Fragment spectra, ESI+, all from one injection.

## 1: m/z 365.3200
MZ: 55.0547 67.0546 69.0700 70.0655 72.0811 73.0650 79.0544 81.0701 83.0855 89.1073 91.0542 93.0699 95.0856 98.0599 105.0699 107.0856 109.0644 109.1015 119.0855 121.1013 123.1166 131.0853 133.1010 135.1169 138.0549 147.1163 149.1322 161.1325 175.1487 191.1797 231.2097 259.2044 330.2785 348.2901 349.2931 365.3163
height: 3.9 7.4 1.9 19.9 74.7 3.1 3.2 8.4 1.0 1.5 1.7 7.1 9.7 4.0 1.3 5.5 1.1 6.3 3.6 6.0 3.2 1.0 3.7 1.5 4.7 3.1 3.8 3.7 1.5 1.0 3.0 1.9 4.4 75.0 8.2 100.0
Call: By mass alone: 149.1322 C11H17+, 138.0549 C7H8NO2+, 121.1013 C9H13+, 109.1015 C8H13+, 107.0856 C8H11+, 98.0599 C5H8NO+, 95.0856 C7H11+, 93.0699 C7H9+, 81.0701 C6H9+, 72.0811 C4H10N+, 70.0655 C4H8N+, 67.0546 C5H7+, 55.0547 C4H7+. No formula scored well. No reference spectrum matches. RT 4.5 min.

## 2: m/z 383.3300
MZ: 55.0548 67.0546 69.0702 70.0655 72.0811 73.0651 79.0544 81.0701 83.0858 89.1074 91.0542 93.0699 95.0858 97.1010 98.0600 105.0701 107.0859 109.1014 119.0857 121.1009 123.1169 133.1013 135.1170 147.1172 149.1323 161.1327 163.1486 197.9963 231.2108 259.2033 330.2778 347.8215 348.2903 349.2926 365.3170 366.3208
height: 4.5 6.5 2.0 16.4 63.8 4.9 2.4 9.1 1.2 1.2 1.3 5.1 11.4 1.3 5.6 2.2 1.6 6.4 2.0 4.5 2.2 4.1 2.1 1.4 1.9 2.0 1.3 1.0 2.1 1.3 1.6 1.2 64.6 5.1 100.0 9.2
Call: By mass alone: 109.1014 C8H13+, 98.0600 C5H8NO+, 95.0858 C7H11+, 93.0699 C7H9+, 81.0701 C6H9+, 72.0811 C4H10N+, 70.0655 C4H8N+, 67.0546 C5H7+. No formula scored well. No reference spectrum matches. RT 4.5 min.

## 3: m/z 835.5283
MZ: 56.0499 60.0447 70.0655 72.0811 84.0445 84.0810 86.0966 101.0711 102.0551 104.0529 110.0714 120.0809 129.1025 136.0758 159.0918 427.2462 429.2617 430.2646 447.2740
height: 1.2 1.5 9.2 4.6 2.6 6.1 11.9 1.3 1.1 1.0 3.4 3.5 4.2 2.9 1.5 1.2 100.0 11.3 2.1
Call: By mass alone: 86.0966 C5H12N+, 84.0810 C5H10N+, 70.0655 C4H8N+. No formula scored well. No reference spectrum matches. RT 4.6 min.

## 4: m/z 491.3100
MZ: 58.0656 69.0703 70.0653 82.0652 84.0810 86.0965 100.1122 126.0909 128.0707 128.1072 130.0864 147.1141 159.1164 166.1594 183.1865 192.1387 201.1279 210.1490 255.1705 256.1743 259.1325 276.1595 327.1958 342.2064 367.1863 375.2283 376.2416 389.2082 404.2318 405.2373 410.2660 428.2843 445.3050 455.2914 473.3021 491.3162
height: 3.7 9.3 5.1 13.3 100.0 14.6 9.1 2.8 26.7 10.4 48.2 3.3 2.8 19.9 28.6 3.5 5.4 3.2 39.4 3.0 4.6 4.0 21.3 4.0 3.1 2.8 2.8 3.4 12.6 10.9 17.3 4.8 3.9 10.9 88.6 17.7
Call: Ion formula probably C27H43N2O6+. RT 4.6 min.
Peak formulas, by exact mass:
491.3162 C27H43N2O6+ precursor
473.3021 C27H41N2O5+ (H2O lost)
455.2914 C27H39N2O4+ (2 H2O lost)
410.2660 C23H38O6+•
405.2373 C22H33N2O5+ (C5H10O lost)
404.2318 C22H32N2O5+•
327.1958 C21H27O3+
259.1325 C16H19O3+
255.1705 C13H23N2O3+
201.1279 C14H17O+
183.1865 C11H23N2+
166.1594 C11H20N+
130.0864 C6H12NO2+
128.1072 C7H14NO+
128.0707 C6H10NO2+
100.1122 C6H14N+
86.0965 C5H12N+
84.0810 C5H10N+
82.0652 C5H8N+
70.0653 C4H8N+
69.0703 C5H9+

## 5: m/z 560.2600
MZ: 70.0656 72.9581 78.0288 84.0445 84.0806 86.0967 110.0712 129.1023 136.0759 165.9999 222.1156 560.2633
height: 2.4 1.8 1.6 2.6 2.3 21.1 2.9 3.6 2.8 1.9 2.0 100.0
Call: By mass alone: 136.0759 C8H10NO+, 129.1023 C6H13N2O+, 110.0712 C5H8N3+, 86.0967 C5H12N+, 84.0806 C5H10N+, 84.0445 C4H6NO+, 70.0656 C4H8N+. Candidate ion formulas, none certain: C28H38N3O9+ (score 0.23, explains 80%). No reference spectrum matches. RT 4.6 min.

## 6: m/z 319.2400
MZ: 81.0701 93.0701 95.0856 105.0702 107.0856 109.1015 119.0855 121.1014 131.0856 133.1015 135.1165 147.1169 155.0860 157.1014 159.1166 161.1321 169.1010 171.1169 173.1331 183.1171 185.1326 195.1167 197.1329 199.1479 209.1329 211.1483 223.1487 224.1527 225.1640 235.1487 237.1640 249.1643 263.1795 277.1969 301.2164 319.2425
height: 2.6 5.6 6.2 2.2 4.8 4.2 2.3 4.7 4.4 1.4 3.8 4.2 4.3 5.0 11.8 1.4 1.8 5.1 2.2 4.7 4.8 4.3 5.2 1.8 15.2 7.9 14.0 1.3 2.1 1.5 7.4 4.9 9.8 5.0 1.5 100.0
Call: By mass alone: 173.1331 C13H17+, 171.1169 C13H15+, 169.1010 C13H13+, 161.1321 C12H17+, 159.1166 C12H15+, 157.1014 C12H13+, 155.0860 C12H11+, 147.1169 C11H15+, 135.1165 C10H15+, 133.1015 C10H13+, 131.0856 C10H11+, 121.1014 C9H13+, 119.0855 C9H11+, 109.1015 C8H13+, 107.0856 C8H11+, 105.0702 C8H9+, 95.0856 C7H11+, 93.0701 C7H9+, 81.0701 C6H9+. No formula scored well. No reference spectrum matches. RT 4.6 min.

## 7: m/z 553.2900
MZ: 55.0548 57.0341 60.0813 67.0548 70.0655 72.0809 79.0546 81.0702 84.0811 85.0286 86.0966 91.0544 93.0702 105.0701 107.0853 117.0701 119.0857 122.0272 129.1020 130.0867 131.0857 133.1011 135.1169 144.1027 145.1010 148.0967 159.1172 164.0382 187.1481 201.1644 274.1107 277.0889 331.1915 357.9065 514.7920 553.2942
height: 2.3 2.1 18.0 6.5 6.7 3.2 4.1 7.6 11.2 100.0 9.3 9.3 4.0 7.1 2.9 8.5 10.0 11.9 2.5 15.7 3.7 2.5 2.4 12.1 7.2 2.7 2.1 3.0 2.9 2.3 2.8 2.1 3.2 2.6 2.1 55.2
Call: By mass alone: 145.1010 C11H13+, 144.1027 C7H14NO2+, 130.0867 C6H12NO2+, 119.0857 C9H11+, 117.0701 C9H9+, 105.0701 C8H9+, 91.0544 C7H7+, 86.0966 C5H12N+, 85.0286 C4H5O2+, 84.0811 C5H10N+, 81.0702 C6H9+, 70.0655 C4H8N+, 67.0548 C5H7+, 60.0813 C3H10N+. Candidate ion formulas, none certain: C31H41N2O7+ (score 0.17, explains 95%). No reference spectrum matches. RT 4.6 min.

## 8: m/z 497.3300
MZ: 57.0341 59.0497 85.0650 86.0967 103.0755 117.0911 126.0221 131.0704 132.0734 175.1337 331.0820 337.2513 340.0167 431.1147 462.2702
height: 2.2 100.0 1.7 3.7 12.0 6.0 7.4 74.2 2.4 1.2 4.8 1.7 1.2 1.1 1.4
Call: C24H49O10+; most likely C24H48O10 as [M+H]+. No structure assigned. RT 4.6 min.
Structure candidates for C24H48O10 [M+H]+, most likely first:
CC(O)COC(C)COC(C)COC(C)COC(C)COC(C)COC(C)COC(C)C(=O)O (in silico) 0.18
CC(O)COC(C)COC(C)COC(C)C(=O)OC(C)COC(C)COC(C)COC(C)CO 0.05
CC(O)COC(C)COC(C)COC(C)COC(C)COC(C)COC(C)COCCC(=O)O 0.04
something else 0.73
Peak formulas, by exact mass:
131.0704 C6H11O3+
117.0911 C6H13O2+
103.0755 C5H11O2+
59.0497 C3H7O+

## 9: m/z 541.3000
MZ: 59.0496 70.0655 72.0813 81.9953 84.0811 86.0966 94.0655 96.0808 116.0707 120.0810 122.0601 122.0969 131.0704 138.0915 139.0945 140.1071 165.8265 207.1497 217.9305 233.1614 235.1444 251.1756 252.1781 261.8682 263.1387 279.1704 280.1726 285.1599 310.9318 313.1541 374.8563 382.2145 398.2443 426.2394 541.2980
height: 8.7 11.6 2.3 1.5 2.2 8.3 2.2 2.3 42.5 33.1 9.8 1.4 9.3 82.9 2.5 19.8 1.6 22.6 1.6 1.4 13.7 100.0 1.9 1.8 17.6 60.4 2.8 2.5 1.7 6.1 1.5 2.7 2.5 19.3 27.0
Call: C29H41N4O6+; most likely C29H40N4O6 as [M+H]+. No structure assigned. RT 4.6 min.
Peak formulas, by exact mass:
541.2980 C29H41N4O6+ precursor
426.2394 C24H32N3O4+
313.1541 C18H21N2O3+
279.1704 C15H23N2O3+
263.1387 C14H19N2O3+
251.1756 C14H23N2O2+
235.1444 C13H19N2O2+
207.1497 C12H19N2O+
140.1071 C8H14NO+
138.0915 C8H12NO+
131.0704 C6H11O3+
122.0601 C7H8NO+
120.0810 C8H10N+
116.0707 C5H10NO2+
86.0966 C5H12N+
70.0655 C4H8N+
59.0496 C3H7O+

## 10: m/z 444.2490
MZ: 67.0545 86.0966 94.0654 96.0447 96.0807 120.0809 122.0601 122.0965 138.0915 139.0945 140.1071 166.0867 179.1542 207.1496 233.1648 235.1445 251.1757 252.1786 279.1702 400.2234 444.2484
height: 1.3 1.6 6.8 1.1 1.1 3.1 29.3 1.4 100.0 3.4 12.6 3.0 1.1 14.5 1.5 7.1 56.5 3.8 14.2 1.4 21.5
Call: Candidate ion formulas, none certain: C24H34N3O5+ (score 0.73, explains 93%). Top candidate: [M+H]+ of C24H33N3O5. If C24H34N3O5+: assigned ions: 279.1702 C15H23N2O3+, 251.1757 C14H23N2O2+, 235.1445 C13H19N2O2+, 207.1496 C12H19N2O+, 140.1071 C8H14NO+, 138.0915 C8H12NO+, 122.0601 C7H8NO+, 94.0654 C6H8N+. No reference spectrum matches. RT 4.6 min.

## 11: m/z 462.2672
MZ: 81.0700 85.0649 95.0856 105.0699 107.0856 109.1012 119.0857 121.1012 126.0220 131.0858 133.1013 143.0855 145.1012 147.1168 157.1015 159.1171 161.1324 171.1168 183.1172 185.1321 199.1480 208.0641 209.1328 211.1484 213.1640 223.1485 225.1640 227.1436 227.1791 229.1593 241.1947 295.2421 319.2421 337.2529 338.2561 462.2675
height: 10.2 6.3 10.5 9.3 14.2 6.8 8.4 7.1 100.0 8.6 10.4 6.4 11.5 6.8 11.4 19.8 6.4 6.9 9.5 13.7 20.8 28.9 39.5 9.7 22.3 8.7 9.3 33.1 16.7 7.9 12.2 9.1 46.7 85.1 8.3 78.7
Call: Ion formula probably C26H40NO4S+. RT 4.7 min.
Peak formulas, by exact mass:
462.2675 C26H40NO4S+ precursor
337.2529 C24H33O+
319.2421 C24H31+
295.2421 C22H31+
241.1947 C18H25+
229.1593 C16H21O+
227.1791 C17H23+
227.1436 C16H19O+
225.1640 C17H21+
223.1485 C17H19+
213.1640 C16H21+
211.1484 C16H19+
209.1328 C16H17+
208.0641 C7H14NO4S+
199.1480 C15H19+
185.1321 C14H17+
183.1172 C14H15+
171.1168 C13H15+
161.1324 C12H17+
159.1171 C12H15+
157.1015 C12H13+
147.1168 C11H15+
145.1012 C11H13+
143.0855 C11H11+
133.1013 C10H13+
131.0858 C10H11+
126.0220 C2H8NO3S+
121.1012 C9H13+
119.0857 C9H11+
109.1012 C8H13+
107.0856 C8H11+
105.0699 C8H9+
95.0856 C7H11+
85.0649 C5H9O+
81.0700 C6H9+

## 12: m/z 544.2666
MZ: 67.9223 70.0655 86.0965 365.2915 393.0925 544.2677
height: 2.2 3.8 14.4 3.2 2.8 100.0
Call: Candidate ion formulas, none certain: C26H43NO9P+ (score 0.54, explains 70%). Top candidate: [M+H]+ of C26H42NO9P. If C26H43NO9P+: fragments: 86.0965 C5H12N+, 70.0655 C4H8N+. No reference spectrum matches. RT 4.7 min.

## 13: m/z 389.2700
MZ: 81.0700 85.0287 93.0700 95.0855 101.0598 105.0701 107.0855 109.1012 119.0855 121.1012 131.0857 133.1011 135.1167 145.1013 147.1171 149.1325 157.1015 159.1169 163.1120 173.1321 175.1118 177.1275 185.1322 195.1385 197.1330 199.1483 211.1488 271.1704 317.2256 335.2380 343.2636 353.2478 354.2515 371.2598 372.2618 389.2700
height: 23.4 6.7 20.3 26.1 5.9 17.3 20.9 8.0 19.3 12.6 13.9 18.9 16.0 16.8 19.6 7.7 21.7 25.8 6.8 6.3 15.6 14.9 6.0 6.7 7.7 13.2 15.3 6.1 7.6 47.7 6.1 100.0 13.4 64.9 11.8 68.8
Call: Likely CC(CCC(=O)O)C1CCC2C3C(O)C(O)C4CC(O)CCC4(C)C3CC(O)C12C or a close isomer (C24H40O6, [M+H-2H2O]+). Likely class: Steroids and steroid derivatives. RT 4.8 min.
Structure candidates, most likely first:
3beta,7alpha,12alpha-Trihydroxychol-5-en-24-oic Acid, CC(CCC(=O)O)C1CCC2C3C(O)C=C4CC(O)CCC4(C)C3CC(O)C12C as [M+H-H2O]+ 0.11
CC(CCC(=O)O)C1CCC2C3C(O)C(O)C4CC(O)CCC4(C)C3CC(O)C12C as [M+H-2H2O]+ 0.05
CC(CCC(=O)O)C1CCC2C3C(=O)C(O)C4CC(O)CCC4(C)C3CCC12C as [M+H-H2O]+ 0.04
something else 0.80
Peak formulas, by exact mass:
389.2700 C24H37O4+ precursor
371.2598 C24H35O3+ (H2O lost)
353.2478 C24H33O2+ (2 H2O lost)
343.2636 C23H35O2+ (CH2O2 lost)
335.2380 C24H31O+ (3 H2O lost)
317.2256 C24H29+ (H8O4 lost)
271.1704 C18H23O2+
211.1488 C16H19+
199.1483 C15H19+
197.1330 C15H17+
195.1385 C12H19O2+
185.1322 C14H17+
177.1275 C12H17O+
175.1118 C12H15O+
173.1321 C13H17+
163.1120 C11H15O+
159.1169 C12H15+
157.1015 C12H13+
149.1325 C11H17+
147.1171 C11H15+
145.1013 C11H13+
135.1167 C10H15+
133.1011 C10H13+
131.0857 C10H11+
121.1012 C9H13+
119.0855 C9H11+
109.1012 C8H13+
107.0855 C8H11+
105.0701 C8H9+
101.0598 C5H9O2+
95.0855 C7H11+
93.0700 C7H9+
85.0287 C4H5O2+
81.0700 C6H9+

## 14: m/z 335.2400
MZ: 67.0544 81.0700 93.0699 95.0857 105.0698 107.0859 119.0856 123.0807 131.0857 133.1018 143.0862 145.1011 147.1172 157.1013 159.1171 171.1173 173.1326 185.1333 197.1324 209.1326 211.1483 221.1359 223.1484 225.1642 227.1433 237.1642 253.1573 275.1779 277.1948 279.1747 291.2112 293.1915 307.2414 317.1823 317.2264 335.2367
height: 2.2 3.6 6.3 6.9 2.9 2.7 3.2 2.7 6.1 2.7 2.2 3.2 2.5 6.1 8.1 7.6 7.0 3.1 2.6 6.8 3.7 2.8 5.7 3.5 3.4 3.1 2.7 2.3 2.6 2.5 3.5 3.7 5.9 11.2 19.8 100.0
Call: Ion formula probably C24H31O+. RT 4.8 min.
Peak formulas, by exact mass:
335.2367 C24H31O+ precursor
317.2264 C24H29+ (H2O lost)
307.2414 C23H31+ (CO lost)
293.1915 C21H25O+ (C3H6 lost)
291.2112 C22H27+ (C2H4O lost)
279.1747 C20H23O+ (C4H8 lost)
277.1948 C21H25+ (C3H6O lost)
237.1642 C18H21+ (C6H10O lost)
227.1433 C16H19O+
225.1642 C17H21+
223.1484 C17H19+
211.1483 C16H19+
209.1326 C16H17+
197.1324 C15H17+
185.1333 C14H17+
173.1326 C13H17+
171.1173 C13H15+
159.1171 C12H15+
157.1013 C12H13+
147.1172 C11H15+
145.1011 C11H13+
143.0862 C11H11+
133.1018 C10H13+
131.0857 C10H11+
123.0807 C8H11O+
119.0856 C9H11+
107.0859 C8H11+
105.0698 C8H9+
95.0857 C7H11+
93.0699 C7H9+
81.0700 C6H9+
67.0544 C5H7+

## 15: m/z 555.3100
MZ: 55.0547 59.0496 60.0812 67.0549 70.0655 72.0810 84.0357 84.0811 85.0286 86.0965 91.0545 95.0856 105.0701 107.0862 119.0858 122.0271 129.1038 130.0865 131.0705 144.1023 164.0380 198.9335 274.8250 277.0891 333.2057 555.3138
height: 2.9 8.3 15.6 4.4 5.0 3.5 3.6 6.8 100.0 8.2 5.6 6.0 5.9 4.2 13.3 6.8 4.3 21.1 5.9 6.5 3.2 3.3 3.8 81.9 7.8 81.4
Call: By mass alone: 144.1023 C7H14NO2+, 131.0705 C6H11O3+, 130.0865 C6H12NO2+, 119.0858 C9H11+, 105.0701 C8H9+, 95.0856 C7H11+, 91.0545 C7H7+, 86.0965 C5H12N+, 85.0286 C4H5O2+, 84.0811 C5H10N+, 60.0812 C3H10N+, 59.0496 C3H7O+. Candidate ion formulas, none certain: C28H47N2O7S+ (score 0.48, explains 94%). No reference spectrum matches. RT 4.9 min.

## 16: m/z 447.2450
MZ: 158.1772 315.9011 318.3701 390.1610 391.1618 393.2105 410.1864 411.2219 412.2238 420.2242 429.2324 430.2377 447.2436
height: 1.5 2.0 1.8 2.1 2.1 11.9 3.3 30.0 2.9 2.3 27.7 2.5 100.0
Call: Ion formula probably C28H32FN2O2+. A better scan would help confirm this. RT 4.9 min.
Peak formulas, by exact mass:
447.2436 C28H32FN2O2+ precursor
429.2324 C28H30FN2O+ (H2O lost)
411.2219 C28H28FN2+ (2 H2O lost)

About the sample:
Organism or sample type: Mus musculus
Instrument: Q Exactive
Method: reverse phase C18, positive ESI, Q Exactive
Material: caecum
Extract: methanol-water (1:1)
Data set: ABX 3D Mouse Plates 1-16
MassIVE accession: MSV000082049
